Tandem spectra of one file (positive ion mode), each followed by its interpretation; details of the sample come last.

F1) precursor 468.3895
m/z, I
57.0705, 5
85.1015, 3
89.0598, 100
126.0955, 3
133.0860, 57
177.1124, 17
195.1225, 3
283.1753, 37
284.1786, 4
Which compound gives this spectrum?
C24H54NO7+; most likely C24H50O7 as [M+NH4]+. No structure assigned. Class: Organooxygen compounds. It comes off at 6.7 min.
Peaks:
  57.0705 C4H9+
  283.1753 C12H27O7+
Ranked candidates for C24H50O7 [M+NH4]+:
  Hexaethylene glycol monododecyl ether, CCCCCCCCCCCCOCCOCCOCCOCCOCCOCCO 38%
  CCCCCCCCCCC(C)OCCOCCOCCOCCOCCOCCO (in silico) 5%
  something else 57%

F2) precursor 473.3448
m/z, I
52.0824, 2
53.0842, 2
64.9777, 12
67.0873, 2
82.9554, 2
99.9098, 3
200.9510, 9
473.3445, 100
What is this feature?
Best ion formula, uncertain: C24H50NaO7+. Another ion of the same compound would help confirm this. It comes off at 6.7 min.

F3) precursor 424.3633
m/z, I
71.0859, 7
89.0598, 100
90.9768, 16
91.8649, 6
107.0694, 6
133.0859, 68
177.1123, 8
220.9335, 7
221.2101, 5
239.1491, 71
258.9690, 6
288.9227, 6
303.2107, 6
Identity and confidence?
Likely Laureth-5, CCCCCCCCCCCCOCCOCCOCCOCCOCCO or a close isomer (C22H46O6, [M+NH4]+). Class: Organooxygen compounds. It comes off at 6.7 min.
Peaks:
  71.0859 C5H11+
  107.0694 C4H11O3+
  239.1491 C10H23O6+
Ranked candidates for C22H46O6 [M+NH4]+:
  Laureth-5, CCCCCCCCCCCCOCCOCCOCCOCCOCCO 48%
  CCCCCCCCCCC(C)OCCOCCOCCOCCOCCO 17%
  CCCCCCCCCC(CC)OCCOCCOCCOCCOCCO 9%
  CCCCCCCC(CCCC)OCCOCCOCCOCCOCCO 4%
  something else 22%

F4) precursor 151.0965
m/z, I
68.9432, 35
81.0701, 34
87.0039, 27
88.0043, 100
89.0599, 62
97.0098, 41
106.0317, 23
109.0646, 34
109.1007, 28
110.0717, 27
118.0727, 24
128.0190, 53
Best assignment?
C6H15O4+; most likely C6H14O4 as [M+H]+. No structure assigned. Much of the strong signal is not assigned to this ion. It comes off at 7.2 min.

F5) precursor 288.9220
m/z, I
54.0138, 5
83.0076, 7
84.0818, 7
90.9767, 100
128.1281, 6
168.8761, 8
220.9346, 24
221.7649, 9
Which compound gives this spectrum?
Reads as inorganic or metal-containing ion. It comes off at 7.9 min.

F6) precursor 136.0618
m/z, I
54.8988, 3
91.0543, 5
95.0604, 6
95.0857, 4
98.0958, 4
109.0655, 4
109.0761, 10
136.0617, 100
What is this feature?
Best ion formula, uncertain: C5H6N5+. A better scan would help confirm this. It comes off at 8.9 min.

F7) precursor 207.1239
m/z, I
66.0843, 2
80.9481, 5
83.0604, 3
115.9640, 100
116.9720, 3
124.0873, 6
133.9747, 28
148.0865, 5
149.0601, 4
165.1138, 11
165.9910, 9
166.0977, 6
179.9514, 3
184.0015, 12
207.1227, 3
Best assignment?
Ion formula C10H15N4O+; adduct and structure open. Another ion of the same compound would help confirm this. Much of the strong signal is not assigned to this ion. It comes off at 9.0 min.

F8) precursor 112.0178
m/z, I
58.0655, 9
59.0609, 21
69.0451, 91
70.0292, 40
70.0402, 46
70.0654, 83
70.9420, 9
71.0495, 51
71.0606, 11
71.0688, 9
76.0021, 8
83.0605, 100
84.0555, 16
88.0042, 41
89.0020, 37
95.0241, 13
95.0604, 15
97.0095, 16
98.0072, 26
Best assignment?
No confident formula. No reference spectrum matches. It comes off at 11.8 min.

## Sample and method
Instrument: Q Exactive
Preparation in this study: Feces extracted with methanol-water (1:1); C18 reverse-phase UHPLC; Thermo Q Exactive, positive ESI, data-dependent LC-MS/MS.
This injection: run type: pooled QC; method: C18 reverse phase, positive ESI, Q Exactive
Study: SD Zoo - Rhino fecal samples 2019
Keywords: Rhino, fecal
Accession: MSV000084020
